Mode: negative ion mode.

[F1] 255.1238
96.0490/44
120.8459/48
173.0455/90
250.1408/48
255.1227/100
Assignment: Ion formula probably C13H19O5-. A better scan would help confirm this. The spectrum may be mixed. Elutes at 17.6 min. Collision energy 30.

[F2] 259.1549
57.0348/17 (C3H5O-)
59.0139/68 (C2H3O2-)
69.9198/19
87.0086/100 (C3H3O3-)
151.9158/17
259.1534/35 (C13H23O5- precursor)
Assignment: C13H23O5-; most likely C13H24O5 as [M-H]-. No structure assigned. The spectrum may be mixed. Elutes at 17.7 min. Collision energy 30.

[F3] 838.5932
281.2484/64 (C18H33O2-)
281.2843/5 (C19H37O-)
295.2645/21 (C19H35O2-)
309.2800/100 (C20H37O2-)
310.2848/7
446.3065/5 (C30H40NO2-)
464.3145/9 (C23H47NO6P-)
492.3465/7 (C25H51NO6P-)
756.5927/41 (C43H83NO7P-)
757.5960/5
Assignment: Ion formula probably C45H86NNaO9P-. Another ion of the same compound would help confirm this. Elutes at 17.7 min. Collision energy 30.

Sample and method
Organism: Caenorhabditis elegans
Acquired on: Thermo Orbitrap ID-X Tribrid
This injection: genotype: osm-8(dr170) ptr-23(dr180) double mutant; medium: NGM plates with OP50, 51 mM NaCl; time: day 1 adult; material: whole worms (day 1 adults); method: negative mode lipidomics, C18; chromatography: Reversed phase; Thermo Accucore Vanquish C18+ UHPLC (100 x 2.1mm, 1.5um)
Title: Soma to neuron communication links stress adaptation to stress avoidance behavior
